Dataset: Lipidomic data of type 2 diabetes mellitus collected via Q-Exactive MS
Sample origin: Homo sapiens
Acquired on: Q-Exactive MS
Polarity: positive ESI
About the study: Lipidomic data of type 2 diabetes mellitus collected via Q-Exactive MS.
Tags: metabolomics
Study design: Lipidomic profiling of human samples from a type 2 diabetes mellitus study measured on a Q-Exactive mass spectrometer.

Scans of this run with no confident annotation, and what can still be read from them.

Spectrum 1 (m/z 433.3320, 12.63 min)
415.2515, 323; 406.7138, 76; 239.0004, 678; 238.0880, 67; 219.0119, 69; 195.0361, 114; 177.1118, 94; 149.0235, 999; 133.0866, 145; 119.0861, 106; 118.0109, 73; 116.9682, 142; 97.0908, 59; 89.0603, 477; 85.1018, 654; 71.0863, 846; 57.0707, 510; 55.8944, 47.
Likely formula C27H44O4 ([M+H]+, ion C27H45O4+). Likely class: Benzene and substituted derivatives. Estimated probability 0.85.
Chance of each structure for C27H44O4 [M+H]+: CC(C)CCCCCCCOC(=O)c1ccccc1C(=O)OCCCCCCC(C)C (0.14); 2-O-decyl 1-O-nonyl benzene-1,2-dicarboxylate, CCCCCCCCCCOC(=O)c1ccccc1C(=O)OCCCCCCCCC (0.09); something else (0.77)
Annotated peaks: m/z 57.0707 C4H9+; m/z 71.0863 C5H11+; m/z 85.1018 C6H13+; m/z 119.0861 C9H11+; m/z 149.0235 C8H5O3+

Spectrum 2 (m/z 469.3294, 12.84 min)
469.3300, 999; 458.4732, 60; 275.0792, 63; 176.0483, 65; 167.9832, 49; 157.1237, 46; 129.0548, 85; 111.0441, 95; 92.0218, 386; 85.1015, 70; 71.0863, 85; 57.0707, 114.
Best ion formula, uncertain: C28H46NaO4+. This scan alone may not settle the call. Estimated probability 0.71.
Chance of each structure for C28H46O4 [M+Na]+: bis(2-propylheptyl) benzene-1,2-dicarboxylate, CCCCCC(CCC)COC(=O)c1ccccc1C(=O)OCC(CCC)CCCCC (0.14); CCCCC(CCC)CCOC(=O)c1ccccc1C(=O)OCC(CCC)CC(C)CC (0.09); bis(4-methyl-2-propylhexyl) benzene-1,2-dicarboxylate, CCCC(COC(=O)c1ccccc1C(=O)OCC(CCC)CC(C)CC)CC(C)CC (0.09); bis(5-methyl-2-propan-2-ylhexyl) benzene-1,2-dicarboxylate, CC(C)CCC(COC(=O)c1ccccc1C(=O)OCC(CCC(C)C)C(C)C)C(C)C (0.05); CCCCCC(CCC)COC(=O)c1ccccc1C(=O)OCC(CCC)CC(C)CC (0.04); something else (0.59)
Annotated peaks: m/z 57.0707 C4H9+; m/z 71.0863 C5H11+; m/z 85.1015 C6H13+; m/z 111.0441 C6H7O2+; m/z 129.0548 C6H9O3+; m/z 157.1237 C9H17O2+; m/z 176.0483 C10H8O3+•; m/z 469.3300 precursor

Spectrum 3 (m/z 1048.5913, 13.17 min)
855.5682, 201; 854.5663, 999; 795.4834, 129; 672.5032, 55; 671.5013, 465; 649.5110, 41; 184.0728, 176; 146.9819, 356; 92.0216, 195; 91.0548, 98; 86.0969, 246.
Fragments with one fitting formula: 91.0548 C7H7+, 86.0969 C5H12N+.

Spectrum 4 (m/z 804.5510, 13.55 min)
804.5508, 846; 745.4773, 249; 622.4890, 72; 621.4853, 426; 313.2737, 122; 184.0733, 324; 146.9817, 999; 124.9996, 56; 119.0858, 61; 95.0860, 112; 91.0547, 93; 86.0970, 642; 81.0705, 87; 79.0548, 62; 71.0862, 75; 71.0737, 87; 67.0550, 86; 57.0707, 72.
Likely formula C44H80NO8P ([M+Na]+, ion C44H80NNaO8P+). Likely class: Glycerophospholipids. Estimated probability 0.74.
Annotated peaks: m/z 57.0707 C4H9+; m/z 67.0550 C5H7+; m/z 71.0862 C5H11+; m/z 79.0548 C6H7+; m/z 81.0705 C6H9+; m/z 86.0970 C5H12N+; m/z 91.0547 C7H7+; m/z 95.0860 C7H11+; m/z 119.0858 C9H11+; m/z 146.9817 C2H5NaO4P+; m/z 313.2737 C19H37O3+; m/z 804.5508 precursor

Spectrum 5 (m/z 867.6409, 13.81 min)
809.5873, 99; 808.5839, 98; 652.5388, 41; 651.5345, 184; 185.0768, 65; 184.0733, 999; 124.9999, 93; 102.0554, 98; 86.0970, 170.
Fragments with one fitting formula: 102.0554 C4H8NO2+, 86.0970 C5H12N+.

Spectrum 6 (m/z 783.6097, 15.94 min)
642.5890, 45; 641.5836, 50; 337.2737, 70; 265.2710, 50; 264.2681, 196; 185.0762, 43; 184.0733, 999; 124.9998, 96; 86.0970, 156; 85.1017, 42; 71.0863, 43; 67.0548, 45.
Best ion formula, uncertain: C45H85NO7P+. The selected precursor is its M+1 isotope peak. Estimated probability 0.71.

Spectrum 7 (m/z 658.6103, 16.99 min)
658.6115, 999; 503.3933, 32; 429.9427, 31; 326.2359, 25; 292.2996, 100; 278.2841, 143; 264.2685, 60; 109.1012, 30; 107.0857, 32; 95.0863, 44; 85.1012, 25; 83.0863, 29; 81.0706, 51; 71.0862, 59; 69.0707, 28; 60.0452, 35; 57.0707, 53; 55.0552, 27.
Composition C41H81NNaO3+; not identified further. Another ion of the same compound would help confirm this.

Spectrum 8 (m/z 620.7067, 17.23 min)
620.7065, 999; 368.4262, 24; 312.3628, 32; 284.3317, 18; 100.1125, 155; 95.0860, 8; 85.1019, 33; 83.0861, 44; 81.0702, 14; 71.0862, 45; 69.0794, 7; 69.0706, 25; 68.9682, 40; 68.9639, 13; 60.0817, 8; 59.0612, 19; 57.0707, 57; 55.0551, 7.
Fragments with one fitting formula: 100.1125 C6H14N+, 95.0860 C7H11+, 85.1019 C6H13+, 83.0861 C6H11+, 81.0702 C6H9+, 71.0862 C5H11+, 69.0706 C5H9+.

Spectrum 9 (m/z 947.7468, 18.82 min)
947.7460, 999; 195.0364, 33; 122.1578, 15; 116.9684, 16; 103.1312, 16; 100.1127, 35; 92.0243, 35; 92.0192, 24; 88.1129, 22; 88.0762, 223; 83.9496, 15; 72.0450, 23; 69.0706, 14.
Composition C59H104KO6+; not identified further. Another ion of the same compound would help confirm this.

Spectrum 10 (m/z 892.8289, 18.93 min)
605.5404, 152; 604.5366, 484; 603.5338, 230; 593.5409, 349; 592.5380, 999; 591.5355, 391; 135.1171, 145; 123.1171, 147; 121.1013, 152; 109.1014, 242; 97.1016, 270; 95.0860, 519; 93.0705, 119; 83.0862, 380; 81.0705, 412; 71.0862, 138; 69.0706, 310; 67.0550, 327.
Fragments with one fitting formula: 135.1171 C10H15+, 123.1171 C9H15+, 121.1013 C9H13+, 109.1014 C8H13+, 97.1016 C7H13+, 95.0860 C7H11+, 93.0705 C7H9+, 83.0862 C6H11+, 81.0705 C6H9+, 71.0862 C5H11+, 69.0706 C5H9+, 67.0550 C5H7+.

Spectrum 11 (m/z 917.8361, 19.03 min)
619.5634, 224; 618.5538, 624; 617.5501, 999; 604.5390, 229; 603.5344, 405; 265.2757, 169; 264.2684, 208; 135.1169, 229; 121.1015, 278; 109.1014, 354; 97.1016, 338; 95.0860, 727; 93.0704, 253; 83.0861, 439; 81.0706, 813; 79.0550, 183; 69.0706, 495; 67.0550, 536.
Composition C58H110NO6+; not identified further. Likely class: Glycerolipids. The selected precursor is its M+1 isotope peak. Estimated probability 0.94.

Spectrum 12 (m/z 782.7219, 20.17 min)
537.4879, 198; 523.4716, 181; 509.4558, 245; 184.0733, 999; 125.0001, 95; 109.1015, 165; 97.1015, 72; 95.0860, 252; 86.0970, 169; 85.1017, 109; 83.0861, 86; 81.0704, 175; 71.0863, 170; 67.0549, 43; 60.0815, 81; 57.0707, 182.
Fragments with one fitting formula: 109.1015 C8H13+, 97.1015 C7H13+, 95.0860 C7H11+, 86.0970 C5H12N+, 85.1017 C6H13+, 83.0861 C6H11+, 81.0704 C6H9+, 71.0863 C5H11+, 60.0815 C3H10N+.

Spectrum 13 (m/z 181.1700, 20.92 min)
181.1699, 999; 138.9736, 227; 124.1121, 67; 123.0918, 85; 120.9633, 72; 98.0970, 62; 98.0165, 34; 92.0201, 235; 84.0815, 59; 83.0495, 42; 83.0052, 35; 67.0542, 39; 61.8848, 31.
Composition C11H21N2+; not identified further. Another ion of the same compound would help confirm this.

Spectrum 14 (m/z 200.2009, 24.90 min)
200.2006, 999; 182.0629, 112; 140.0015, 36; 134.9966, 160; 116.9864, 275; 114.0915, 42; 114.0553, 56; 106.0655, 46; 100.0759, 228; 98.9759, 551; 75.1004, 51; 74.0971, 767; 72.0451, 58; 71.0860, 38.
Likely formula C12H25NO ([M+H]+, ion C12H26NO+).
